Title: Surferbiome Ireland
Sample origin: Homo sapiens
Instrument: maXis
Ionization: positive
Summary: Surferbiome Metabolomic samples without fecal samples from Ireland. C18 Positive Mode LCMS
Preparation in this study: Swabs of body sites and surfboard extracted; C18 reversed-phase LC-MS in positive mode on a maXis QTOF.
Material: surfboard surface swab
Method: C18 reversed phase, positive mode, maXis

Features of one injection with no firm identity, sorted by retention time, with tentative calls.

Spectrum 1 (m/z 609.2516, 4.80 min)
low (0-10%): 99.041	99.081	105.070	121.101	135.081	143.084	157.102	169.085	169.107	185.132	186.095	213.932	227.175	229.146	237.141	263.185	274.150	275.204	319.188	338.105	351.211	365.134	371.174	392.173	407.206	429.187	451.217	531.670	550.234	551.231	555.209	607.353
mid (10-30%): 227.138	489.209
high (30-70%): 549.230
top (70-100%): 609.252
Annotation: Ion formula probably C28H42NaO13+.

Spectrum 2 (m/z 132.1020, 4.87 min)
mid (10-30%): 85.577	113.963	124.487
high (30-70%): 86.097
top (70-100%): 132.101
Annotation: Likely formula C6H13NO2 ([M+H]+, ion C6H14NO2+). Likely class: Carboxylic acids and derivatives.
Chance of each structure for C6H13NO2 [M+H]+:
- Leucine, CC(C)CC(N)C(=O)O (23%)
- Isoleucine, CCC(C)C(N)C(=O)O (10%)
- other (67%)
Peak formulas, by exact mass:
- 132.101: C6H14NO2+ (precursor)
- 86.097: C5H12N+ (CH2O2 lost)

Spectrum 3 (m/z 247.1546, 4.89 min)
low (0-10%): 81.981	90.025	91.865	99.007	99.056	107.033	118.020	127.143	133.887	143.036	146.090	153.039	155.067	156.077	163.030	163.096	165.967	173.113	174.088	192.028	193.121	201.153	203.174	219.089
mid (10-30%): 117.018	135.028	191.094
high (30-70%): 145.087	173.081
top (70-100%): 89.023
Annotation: [M+H]+ of C12H22O5, probably dibutyl (s)-malate, CCCCOC(=O)CC(O)C(=O)OCCCC.
Chance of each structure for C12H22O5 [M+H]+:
- dibutyl (s)-malate, CCCCOC(=O)CC(O)C(=O)OCCCC (73%)
- other (27%)
Peak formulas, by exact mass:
- 173.081: C8H13O4+ (C4H10O lost)
- 135.028: C4H7O5+
- 117.018: C4H5O4+
- 107.033: C3H7O4+
- 89.023: C3H5O3+

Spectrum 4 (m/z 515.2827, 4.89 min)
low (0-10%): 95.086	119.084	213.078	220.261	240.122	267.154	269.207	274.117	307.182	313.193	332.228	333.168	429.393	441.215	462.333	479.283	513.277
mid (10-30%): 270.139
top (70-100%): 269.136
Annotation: [2M+Na]+ of C12H22O5, probably dibutyl (s)-malate, CCCCOC(=O)CC(O)C(=O)OCCCC. This ion alone may not settle the call.
Peak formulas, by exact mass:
- 269.136: C12H22NaO5+

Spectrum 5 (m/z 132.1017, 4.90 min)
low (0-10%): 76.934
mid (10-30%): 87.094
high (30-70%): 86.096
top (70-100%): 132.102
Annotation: Likely formula C6H13NO2 ([M+H]+, ion C6H14NO2+).
Chance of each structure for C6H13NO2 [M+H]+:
- Isoleucine, CCC(C)C(N)C(=O)O (26%)
- Leucine, CC(C)CC(N)C(=O)O (5%)
- other (69%)
Peak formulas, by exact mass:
- 132.102: C6H14NO2+ (precursor)
- 86.096: C5H12N+ (CH2O2 lost)

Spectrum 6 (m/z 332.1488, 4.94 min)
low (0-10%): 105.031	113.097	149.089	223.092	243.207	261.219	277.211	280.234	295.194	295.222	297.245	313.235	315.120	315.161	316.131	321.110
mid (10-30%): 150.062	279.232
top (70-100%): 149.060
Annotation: The ion is C18H22NO5+. This scan alone may not settle the call.
Peak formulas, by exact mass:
- 149.060: C9H9O2+

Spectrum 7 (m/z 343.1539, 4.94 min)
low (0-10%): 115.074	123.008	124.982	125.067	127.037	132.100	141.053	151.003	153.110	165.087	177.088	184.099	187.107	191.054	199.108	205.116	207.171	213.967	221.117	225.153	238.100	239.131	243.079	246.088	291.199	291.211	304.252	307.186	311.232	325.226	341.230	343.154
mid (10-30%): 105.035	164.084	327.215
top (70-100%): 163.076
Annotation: [M+H]+ of C20H22O5; probably Di(propylene glycol) dibenzoate, CC(COCC(C)OC(=O)c1ccccc1)OC(=O)c1ccccc1 or a near isomer.
Chance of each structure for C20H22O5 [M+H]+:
- Di(propylene glycol) dibenzoate, CC(COCC(C)OC(=O)c1ccccc1)OC(=O)c1ccccc1 (43%)
- 2-(2-benzoyloxypropoxy)propyl benzoate, CC(COC(=O)c1ccccc1)OCC(C)OC(=O)c1ccccc1 (9%)
- 3-(3-benzoyloxypropoxy)propyl benzoate, O=C(OCCCOCCCOC(=O)c1ccccc1)c1ccccc1 (7%)
- other (41%)
Peak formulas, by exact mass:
- 343.154: C20H23O5+ (precursor)
- 243.079: C18H11O+
- 221.117: C13H17O3+
- 164.084: C10H12O2+•
- 163.076: C10H11O2+

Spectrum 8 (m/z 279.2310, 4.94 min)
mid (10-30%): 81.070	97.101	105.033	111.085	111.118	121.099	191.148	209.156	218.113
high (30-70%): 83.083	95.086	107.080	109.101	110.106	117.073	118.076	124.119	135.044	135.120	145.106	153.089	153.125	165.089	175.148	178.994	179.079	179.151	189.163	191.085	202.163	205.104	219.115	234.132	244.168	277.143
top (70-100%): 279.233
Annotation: The ion is C18H31O2+. This scan alone may not settle the call. Much of the strong signal is not assigned to this ion.

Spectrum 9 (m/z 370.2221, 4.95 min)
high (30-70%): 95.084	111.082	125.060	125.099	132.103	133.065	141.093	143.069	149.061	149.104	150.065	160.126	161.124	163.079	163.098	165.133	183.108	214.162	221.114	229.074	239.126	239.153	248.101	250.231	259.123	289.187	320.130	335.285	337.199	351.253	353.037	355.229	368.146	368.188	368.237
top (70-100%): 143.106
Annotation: Ion formula probably C19H32NO6+. This ion alone may not settle the call. Much of the strong signal is not assigned to this ion.

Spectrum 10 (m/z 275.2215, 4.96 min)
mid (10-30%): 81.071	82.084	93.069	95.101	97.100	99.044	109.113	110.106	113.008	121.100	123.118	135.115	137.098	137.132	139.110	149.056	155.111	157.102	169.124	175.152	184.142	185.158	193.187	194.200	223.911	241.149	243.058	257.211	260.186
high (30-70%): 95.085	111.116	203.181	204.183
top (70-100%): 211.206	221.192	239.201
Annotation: The ion is C15H31O4+.

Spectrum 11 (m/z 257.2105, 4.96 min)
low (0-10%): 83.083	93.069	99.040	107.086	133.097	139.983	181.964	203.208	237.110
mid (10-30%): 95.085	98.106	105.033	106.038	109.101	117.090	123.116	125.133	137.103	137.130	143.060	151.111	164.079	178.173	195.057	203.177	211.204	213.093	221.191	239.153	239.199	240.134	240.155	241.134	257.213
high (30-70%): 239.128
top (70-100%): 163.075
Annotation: Ion formula probably C15H29O3+. This scan alone may not settle the call. Much of the strong signal is not assigned to this ion.

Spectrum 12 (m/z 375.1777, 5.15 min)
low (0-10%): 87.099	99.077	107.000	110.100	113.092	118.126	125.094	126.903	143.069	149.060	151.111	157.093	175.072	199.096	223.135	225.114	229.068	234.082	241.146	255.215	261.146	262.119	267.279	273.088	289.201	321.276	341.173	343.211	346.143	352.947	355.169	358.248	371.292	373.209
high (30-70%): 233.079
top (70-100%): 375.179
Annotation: Ion formula probably C19H28NaO6+.
Peak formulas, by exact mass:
- 375.179: C19H28NaO6+ (precursor)
- 261.146: C14H22NaO3+
- 233.079: C11H14NaO4+
- 229.068: C8H14NaO6+
- 151.111: C10H15O+
- 149.060: C9H9O2+

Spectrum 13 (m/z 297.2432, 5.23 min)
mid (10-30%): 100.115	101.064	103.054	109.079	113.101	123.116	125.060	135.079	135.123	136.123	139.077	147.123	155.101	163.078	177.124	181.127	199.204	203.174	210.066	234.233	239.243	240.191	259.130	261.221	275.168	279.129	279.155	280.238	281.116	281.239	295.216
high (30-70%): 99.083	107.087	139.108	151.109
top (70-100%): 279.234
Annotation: The ion is C18H33O3+. Much of the strong signal is not assigned to this ion.

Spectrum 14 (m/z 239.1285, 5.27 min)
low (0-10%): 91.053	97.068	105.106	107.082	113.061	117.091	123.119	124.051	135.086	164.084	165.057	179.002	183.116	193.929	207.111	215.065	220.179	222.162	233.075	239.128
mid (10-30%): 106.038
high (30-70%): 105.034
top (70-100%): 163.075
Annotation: Likely formula C13H18O4 ([M+H]+, ion C13H19O4+). This scan alone may not settle the call.
Chance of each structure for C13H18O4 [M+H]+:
- 1-(2-hydroxypropoxy)propan-2-yl benzoate, CC(O)COCC(C)OC(=O)c1ccccc1 (35%)
- 1-(1-hydroxypropan-2-yloxy)propan-2-yl benzoate, CC(CO)OCC(C)OC(=O)c1ccccc1 (9%)
- other (56%)
Peak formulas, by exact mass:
- 239.128: C13H19O4+ (precursor)
- 163.075: C10H11O2+ (C3H8O2 lost)
- 117.091: C6H13O2+
- 105.034: C7H5O+
- 91.053: C7H7+

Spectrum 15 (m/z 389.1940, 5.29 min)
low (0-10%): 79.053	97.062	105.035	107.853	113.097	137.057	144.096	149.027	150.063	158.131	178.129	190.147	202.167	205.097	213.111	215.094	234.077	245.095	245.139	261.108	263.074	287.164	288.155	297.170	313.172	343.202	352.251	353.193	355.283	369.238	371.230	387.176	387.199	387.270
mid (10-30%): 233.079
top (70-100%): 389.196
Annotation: Ion formula probably C20H30NaO6+.

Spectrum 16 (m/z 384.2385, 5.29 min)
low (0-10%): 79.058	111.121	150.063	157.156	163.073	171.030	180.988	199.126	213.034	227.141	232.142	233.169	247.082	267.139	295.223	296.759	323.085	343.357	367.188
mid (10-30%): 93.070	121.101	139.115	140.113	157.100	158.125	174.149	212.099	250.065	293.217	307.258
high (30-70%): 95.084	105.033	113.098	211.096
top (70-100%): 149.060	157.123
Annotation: Ion formula probably C20H34NO6+.
Chance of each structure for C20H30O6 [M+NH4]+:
- 2-[2-(2-heptanoyloxyethoxy)ethoxy]ethyl benzoate, CCCCCCC(=O)OCCOCCOCCOC(=O)c1ccccc1 (13%)
- 2-[2-[2-(4-formylphenoxy)ethoxy]ethoxy]ethyl heptanoate, CCCCCCC(=O)OCCOCCOCCOc1ccc(C=O)cc1 (4%)
- other (83%)
Peak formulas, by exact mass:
- 267.139: C18H19O2+
- 211.096: C11H15O4+
- 174.149: C9H20NO2+
- 171.030: C7H7O5+
- 157.123: C9H17O2+
- 157.100: C12H13+
- 149.060: C9H9O2+
- 121.101: C9H13+
- 105.033: C7H5O+
- 93.070: C7H9+
